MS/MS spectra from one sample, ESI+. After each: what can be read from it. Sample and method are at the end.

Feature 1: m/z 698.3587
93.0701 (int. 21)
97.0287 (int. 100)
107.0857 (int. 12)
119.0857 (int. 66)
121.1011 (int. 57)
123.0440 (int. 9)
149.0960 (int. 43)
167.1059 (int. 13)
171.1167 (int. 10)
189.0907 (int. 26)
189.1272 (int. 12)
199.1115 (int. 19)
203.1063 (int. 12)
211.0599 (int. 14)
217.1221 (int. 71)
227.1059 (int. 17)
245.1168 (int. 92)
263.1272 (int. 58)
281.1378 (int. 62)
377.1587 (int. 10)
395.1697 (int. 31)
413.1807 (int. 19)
Small ions: 171.1167 C13H15+, 149.0960 C10H13O+, 123.0440 C7H7O2+, 121.1011 C9H13+, 119.0857 C9H11+, 107.0857 C8H11+, 97.0287 C5H5O2+, 93.0701 C7H9+. RT 325 s.

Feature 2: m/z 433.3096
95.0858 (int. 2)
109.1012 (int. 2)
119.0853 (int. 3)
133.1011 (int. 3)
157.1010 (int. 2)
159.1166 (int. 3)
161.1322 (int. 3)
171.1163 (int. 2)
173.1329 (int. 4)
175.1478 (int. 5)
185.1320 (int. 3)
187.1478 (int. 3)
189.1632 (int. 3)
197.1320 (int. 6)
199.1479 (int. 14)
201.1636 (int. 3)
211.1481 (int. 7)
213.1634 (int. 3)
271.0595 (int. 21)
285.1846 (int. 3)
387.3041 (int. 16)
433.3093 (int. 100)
Composition C30H41O2+; not identified further. (p = 0.99). RT 328 s.
Peak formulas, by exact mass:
95.0858 C7H11+
109.1012 C8H13+
119.0853 C9H11+
133.1011 C10H13+
157.1010 C12H13+
159.1166 C12H15+
161.1322 C12H17+
171.1163 C13H15+
173.1329 C13H17+
175.1478 C13H19+
185.1320 C14H17+
187.1478 C14H19+
189.1632 C14H21+
197.1320 C15H17+
199.1479 C15H19+
201.1636 C15H21+
211.1481 C16H19+
213.1634 C16H21+
285.1846 C19H25O2+
387.3041 C29H39+ (CH2O2 lost)
433.3093 C30H41O2+ (precursor)

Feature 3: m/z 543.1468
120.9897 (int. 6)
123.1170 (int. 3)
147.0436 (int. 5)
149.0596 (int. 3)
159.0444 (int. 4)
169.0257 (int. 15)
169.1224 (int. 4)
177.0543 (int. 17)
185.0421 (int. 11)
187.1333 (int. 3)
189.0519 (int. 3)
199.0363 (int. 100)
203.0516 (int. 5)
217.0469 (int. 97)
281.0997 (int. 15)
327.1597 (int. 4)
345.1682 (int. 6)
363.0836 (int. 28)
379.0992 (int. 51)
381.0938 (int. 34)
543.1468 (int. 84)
Tentatively C=C1C(OC(=O)C=Cc2ccc(O)cc2)CC2(O)C(C=O)=COC(OC3OC(CO)C(O)C(O)C3O)C12 or a related isomer (C25H28O12, [M+Na]+). (p = 0.52). RT 290 s.
Candidates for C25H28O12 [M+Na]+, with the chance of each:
C=C1C(OC(=O)C=Cc2ccc(O)cc2)CC2(O)C(C=O)=COC(OC3OC(CO)C(O)C(O)C3O)C12, p=32%
O=C(C=Cc1ccc(O)cc1)OCC1=CCC2C(C(=O)O)=COC(OC3OC(CO)C(O)C(O)C3O)C12, p=6%
none of these, p=62%
Peak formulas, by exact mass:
120.9897 C4H2NaO3+
147.0436 C9H7O2+
159.0444 C10H7O2+
169.0257 C9H6NaO2+
177.0543 C10H9O3+
185.0421 C6H10NaO5+
199.0363 C10H8NaO3+
217.0469 C10H10NaO4+
281.0997 C12H18NaO6+
363.0836 C19H16NaO6+
379.0992 C16H20NaO9+
381.0938 C19H18NaO7+
543.1468 C25H28NaO12+ (precursor)

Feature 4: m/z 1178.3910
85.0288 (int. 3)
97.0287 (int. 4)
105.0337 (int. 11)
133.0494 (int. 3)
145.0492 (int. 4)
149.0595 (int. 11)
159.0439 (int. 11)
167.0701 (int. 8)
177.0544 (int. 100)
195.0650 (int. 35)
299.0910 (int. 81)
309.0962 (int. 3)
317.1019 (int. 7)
Likely formula C27H32O14 ([2M+NH4]+, ion C54H68NO28+). This ion alone may not settle the call. (p = 0.80). RT 294 s.
Peak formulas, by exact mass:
105.0337 C7H5O+
145.0492 C6H9O4+
149.0595 C9H9O2+
159.0439 C10H7O2+
167.0701 C9H11O3+
177.0544 C10H9O3+
195.0650 C10H11O4+
299.0910 C17H15O5+
317.1019 C17H17O6+

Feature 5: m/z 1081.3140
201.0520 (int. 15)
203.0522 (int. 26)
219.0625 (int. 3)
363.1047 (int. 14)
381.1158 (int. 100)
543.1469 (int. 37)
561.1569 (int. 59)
Ion formula probably C50H58NaO25+. This ion alone may not settle the call. (p = 0.80). RT 288 s.
Peak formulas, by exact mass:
201.0520 C10H10NaO3+
203.0522 C6H12NaO6+
363.1047 C16H20NaO8+
381.1158 C16H22NaO9+

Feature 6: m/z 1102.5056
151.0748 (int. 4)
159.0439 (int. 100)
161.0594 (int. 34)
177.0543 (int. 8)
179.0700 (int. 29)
Tentatively plicamycin, COC(C(=O)C(O)C(C)O)C1Cc2cc3cc(OC4CC(OC5CC(O)C(O)C(C)O5)C(O)C(C)O4)c(C)c(O)c3c(O)c2C(=O)C1OC1CC(OC2CC(OC3CC(C)(O)C(O)C(C)O3)C(O)C(C)O2)C(O)C(C)O1 (C52H76O24, [M+NH4]+). (p = 0.53). RT 317 s.
Candidates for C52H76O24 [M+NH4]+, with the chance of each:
plicamycin, COC(C(=O)C(O)C(C)O)C1Cc2cc3cc(OC4CC(OC5CC(O)C(O)C(C)O5)C(O)C(C)O4)c(C)c(O)c3c(O)c2C(=O)C1OC1CC(OC2CC(OC3CC(C)(O)C(O)C(C)O3)C(O)C(C)O2)C(O)C(C)O1, p=57%
Variamitsin, COC(C(=O)C(O)C(C)O)C1Cc2cc3cc(OC4CC(OC5CC(O)C(O)C(C)O5)C(O)C(C)O4)c(C)c(O)c3c(O)c2C(=O)C1OC1CC(OC2CC(OC3CC(O)C(OC)C(C)O3)C(O)C(C)O2)C(O)C(C)O1, p=4%
none of these, p=39%
Peak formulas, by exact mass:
159.0439 C10H7O2+
161.0594 C10H9O2+
177.0543 C10H9O3+
179.0700 C10H11O3+

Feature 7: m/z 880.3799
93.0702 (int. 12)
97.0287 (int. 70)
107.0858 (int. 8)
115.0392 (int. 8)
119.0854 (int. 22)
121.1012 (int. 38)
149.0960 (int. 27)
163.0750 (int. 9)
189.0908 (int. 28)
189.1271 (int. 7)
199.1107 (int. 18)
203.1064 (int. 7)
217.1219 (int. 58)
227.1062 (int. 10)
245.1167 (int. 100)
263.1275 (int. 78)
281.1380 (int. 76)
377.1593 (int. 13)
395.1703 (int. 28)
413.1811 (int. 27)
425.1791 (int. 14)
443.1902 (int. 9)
Small ions: 149.0960 C10H13O+, 121.1012 C9H13+, 119.0854 C9H11+, 115.0392 C5H7O3+, 107.0858 C8H11+, 97.0287 C5H5O2+, 93.0702 C7H9+. RT 289 s.

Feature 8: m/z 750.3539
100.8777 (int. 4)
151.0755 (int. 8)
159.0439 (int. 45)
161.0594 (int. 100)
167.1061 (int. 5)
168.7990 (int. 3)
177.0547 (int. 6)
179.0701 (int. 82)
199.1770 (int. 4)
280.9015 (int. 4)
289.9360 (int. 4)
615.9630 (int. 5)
Formula candidates: C34H56NO17+ 0.75. Top candidate: [M+NH4]+ of C34H52O17. If C34H56NO17+: assigned ions: 179.0701 C10H11O3+, 177.0547 C10H9O3+, 167.1061 C10H15O2+, 161.0594 C10H9O2+, 159.0439 C10H7O2+, 151.0755 C9H11O2+. RT 287 s.

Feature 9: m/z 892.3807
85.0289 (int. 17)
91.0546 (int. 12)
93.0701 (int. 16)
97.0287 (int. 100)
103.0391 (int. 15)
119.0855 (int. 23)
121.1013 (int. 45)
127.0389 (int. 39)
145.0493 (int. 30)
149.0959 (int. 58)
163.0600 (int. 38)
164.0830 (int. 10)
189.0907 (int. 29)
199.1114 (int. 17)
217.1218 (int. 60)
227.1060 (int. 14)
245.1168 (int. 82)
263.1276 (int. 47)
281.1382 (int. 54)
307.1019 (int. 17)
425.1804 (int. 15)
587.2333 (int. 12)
Ion formula probably C40H62NO21+. (p = 0.60). RT 315 s.
Peak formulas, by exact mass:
85.0289 C4H5O2+
91.0546 C7H7+
93.0701 C7H9+
97.0287 C5H5O2+
103.0391 C4H7O3+
119.0855 C9H11+
121.1013 C9H13+
127.0389 C6H7O3+
145.0493 C6H9O4+
149.0959 C10H13O+
163.0600 C6H11O5+
164.0830 C10H12O2+•
189.0907 C12H13O2+
199.1114 C14H15O+
217.1218 C14H17O2+
227.1060 C15H15O2+
245.1168 C15H17O3+
263.1276 C15H19O4+
281.1382 C15H21O5+
307.1019 C12H19O9+
425.1804 C21H29O9+
587.2333 C27H39O14+

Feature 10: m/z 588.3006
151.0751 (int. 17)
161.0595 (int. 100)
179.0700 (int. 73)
Likely formula C28H42O12 ([M+NH4]+, ion C28H46NO12+). (p = 0.77). RT 319 s.
Peak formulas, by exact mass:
151.0751 C9H11O2+
161.0595 C10H9O2+
179.0700 C10H11O3+

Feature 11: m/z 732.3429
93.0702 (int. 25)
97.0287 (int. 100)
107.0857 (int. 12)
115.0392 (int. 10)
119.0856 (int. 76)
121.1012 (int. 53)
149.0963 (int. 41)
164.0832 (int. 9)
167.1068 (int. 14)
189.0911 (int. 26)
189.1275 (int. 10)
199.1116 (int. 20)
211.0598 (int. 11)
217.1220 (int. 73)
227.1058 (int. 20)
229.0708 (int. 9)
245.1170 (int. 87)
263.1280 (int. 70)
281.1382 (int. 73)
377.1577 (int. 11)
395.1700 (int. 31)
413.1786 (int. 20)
Ion formula probably C34H54NO16+. (p = 0.77). RT 329 s.
Peak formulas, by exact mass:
93.0702 C7H9+
97.0287 C5H5O2+
107.0857 C8H11+
115.0392 C5H7O3+
119.0856 C9H11+
121.1012 C9H13+
149.0963 C10H13O+
167.1068 C10H15O2+
189.0911 C12H13O2+
189.1275 C13H17O+
199.1116 C14H15O+
211.0598 C10H11O5+
217.1220 C14H17O2+
227.1058 C15H15O2+
229.0708 C10H13O6+
245.1170 C15H17O3+
263.1280 C15H19O4+
281.1382 C15H21O5+
395.1700 C20H27O8+

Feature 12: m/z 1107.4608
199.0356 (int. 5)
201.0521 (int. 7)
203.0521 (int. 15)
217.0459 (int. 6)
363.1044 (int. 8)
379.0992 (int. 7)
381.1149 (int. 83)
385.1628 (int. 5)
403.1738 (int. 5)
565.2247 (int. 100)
Composition C52H76NaO24+; not identified further. Much of the strong signal is not assigned to this ion. RT 317 s.

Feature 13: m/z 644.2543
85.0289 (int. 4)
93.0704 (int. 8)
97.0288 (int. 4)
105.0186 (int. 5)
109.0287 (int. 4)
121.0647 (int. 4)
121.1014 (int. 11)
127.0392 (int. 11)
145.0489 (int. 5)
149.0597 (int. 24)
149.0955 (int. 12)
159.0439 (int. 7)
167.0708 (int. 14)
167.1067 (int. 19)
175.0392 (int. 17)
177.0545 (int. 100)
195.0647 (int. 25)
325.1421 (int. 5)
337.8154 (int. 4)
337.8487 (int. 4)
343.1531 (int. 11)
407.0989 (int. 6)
Ion formula probably C29H42NO15+. (p = 0.82). RT 324 s.
Peak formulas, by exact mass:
85.0289 C4H5O2+
93.0704 C7H9+
105.0186 C3H5O4+
109.0287 C6H5O2+
121.1014 C9H13+
127.0392 C6H7O3+
145.0489 C6H9O4+
149.0597 C9H9O2+
149.0955 C10H13O+
159.0439 C10H7O2+
167.0708 C9H11O3+
167.1067 C10H15O2+
175.0392 C10H7O3+
177.0545 C10H9O3+
195.0647 C10H11O4+
343.1531 C20H23O5+

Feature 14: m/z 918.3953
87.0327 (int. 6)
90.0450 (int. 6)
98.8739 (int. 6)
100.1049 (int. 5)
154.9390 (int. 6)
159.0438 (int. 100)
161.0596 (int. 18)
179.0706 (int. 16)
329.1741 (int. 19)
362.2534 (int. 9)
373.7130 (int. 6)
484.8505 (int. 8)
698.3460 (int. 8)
Likely formula C42H60O21 ([M+NH4]+, ion C42H64NO21+). (p = 0.89). RT 317 s.
Peak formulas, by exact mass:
159.0438 C10H7O2+
161.0596 C10H9O2+
179.0706 C10H11O3+
329.1741 C20H25O4+
362.2534 C18H36NO6+
698.3460 C27H56NO19+

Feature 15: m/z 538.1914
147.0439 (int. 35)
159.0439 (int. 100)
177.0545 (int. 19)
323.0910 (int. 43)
Ion formula probably C25H32NO12+. This ion alone may not settle the call. (p = 0.83). RT 287 s.
Peak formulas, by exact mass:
147.0439 C9H7O2+
159.0439 C10H7O2+
177.0545 C10H9O3+

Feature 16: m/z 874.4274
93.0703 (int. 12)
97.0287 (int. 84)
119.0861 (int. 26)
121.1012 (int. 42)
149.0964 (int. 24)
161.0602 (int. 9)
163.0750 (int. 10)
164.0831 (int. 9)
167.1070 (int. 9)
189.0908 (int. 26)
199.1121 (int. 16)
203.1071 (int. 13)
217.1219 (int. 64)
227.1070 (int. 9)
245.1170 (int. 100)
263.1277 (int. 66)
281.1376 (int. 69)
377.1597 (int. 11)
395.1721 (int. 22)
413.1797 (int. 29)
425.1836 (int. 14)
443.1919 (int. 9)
Small ions: 167.1070 C10H15O2+, 149.0964 C10H13O+, 121.1012 C9H13+, 97.0287 C5H5O2+, 93.0703 C7H9+. RT 312 s.

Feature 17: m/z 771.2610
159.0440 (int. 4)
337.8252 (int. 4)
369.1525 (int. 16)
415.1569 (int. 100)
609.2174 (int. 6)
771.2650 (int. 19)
Ion formula probably C40H44NaO14+. (p = 0.79). RT 315 s.
Peak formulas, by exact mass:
159.0440 C10H7O2+
369.1525 C16H26NaO8+
415.1569 C17H28NaO10+
771.2650 C40H44NaO14+ (precursor)

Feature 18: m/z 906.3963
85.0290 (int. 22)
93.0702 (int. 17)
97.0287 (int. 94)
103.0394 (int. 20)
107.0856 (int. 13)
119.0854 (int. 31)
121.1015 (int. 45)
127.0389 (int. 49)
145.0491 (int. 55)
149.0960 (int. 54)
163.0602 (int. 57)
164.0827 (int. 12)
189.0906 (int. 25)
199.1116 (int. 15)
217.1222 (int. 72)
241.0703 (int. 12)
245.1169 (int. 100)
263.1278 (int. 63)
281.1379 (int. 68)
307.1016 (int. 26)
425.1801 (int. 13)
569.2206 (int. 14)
Ion formula probably C41H64NO21+. (p = 0.79). RT 325 s.
Peak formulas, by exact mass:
85.0290 C4H5O2+
93.0702 C7H9+
97.0287 C5H5O2+
103.0394 C4H7O3+
107.0856 C8H11+
119.0854 C9H11+
121.1015 C9H13+
127.0389 C6H7O3+
145.0491 C6H9O4+
149.0960 C10H13O+
163.0602 C6H11O5+
164.0827 C10H12O2+•
189.0906 C12H13O2+
199.1116 C14H15O+
217.1222 C14H17O2+
241.0703 C11H13O6+
245.1169 C15H17O3+
263.1278 C15H19O4+
281.1379 C15H21O5+
307.1016 C12H19O9+
425.1801 C21H29O9+
569.2206 C27H37O13+

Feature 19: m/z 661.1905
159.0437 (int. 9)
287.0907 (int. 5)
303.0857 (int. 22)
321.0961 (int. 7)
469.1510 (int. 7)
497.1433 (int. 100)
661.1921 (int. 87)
Formula candidates: C27H37N2O15S+ 0.64. If C27H37N2O15S+: main product ions: 469.1510 C22H29O9S+, 159.0437 C10H7O2+. RT 289 s.

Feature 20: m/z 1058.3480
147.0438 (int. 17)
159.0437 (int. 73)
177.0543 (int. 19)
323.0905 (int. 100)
Tentatively C=C1C(OC(=O)C=Cc2ccc(O)cc2)CC2(O)C(C=O)=COC(OC3OC(CO)C(O)C(O)C3O)C12 or a related isomer (C25H28O12, [2M+NH4]+). This ion alone may not settle the call. (p = 0.51). RT 287 s.
Peak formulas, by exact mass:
147.0438 C9H7O2+
159.0437 C10H7O2+
177.0543 C10H9O3+
323.0905 C19H15O5+

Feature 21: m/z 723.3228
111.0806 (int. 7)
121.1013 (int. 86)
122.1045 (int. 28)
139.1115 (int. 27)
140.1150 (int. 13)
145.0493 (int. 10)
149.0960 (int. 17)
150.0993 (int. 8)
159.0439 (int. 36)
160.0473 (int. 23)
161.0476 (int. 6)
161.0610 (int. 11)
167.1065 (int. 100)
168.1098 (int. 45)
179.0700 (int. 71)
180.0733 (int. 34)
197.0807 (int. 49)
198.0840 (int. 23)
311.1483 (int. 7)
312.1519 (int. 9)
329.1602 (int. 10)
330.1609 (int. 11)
Ion formula probably C32H52NO17+. What was isolated is the M+1 isotope of that ion. (p = 0.69). RT 296 s.

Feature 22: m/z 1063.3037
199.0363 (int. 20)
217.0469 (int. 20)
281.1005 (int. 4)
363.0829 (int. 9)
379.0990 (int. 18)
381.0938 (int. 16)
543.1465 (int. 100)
Composition C50H56NaO24+; not identified further. Much of the strong signal is not assigned to this ion. RT 290 s.

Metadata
Organism or sample type: Rotheca myricoides
Mass spectrometer: Orbitrap Fusion
Study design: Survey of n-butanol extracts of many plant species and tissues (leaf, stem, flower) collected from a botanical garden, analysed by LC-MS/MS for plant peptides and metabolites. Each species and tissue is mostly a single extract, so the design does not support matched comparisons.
Setting: botanical garden, adult live plants
Material: flower
Project: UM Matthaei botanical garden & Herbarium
Tags: Plant peptides
MassIVE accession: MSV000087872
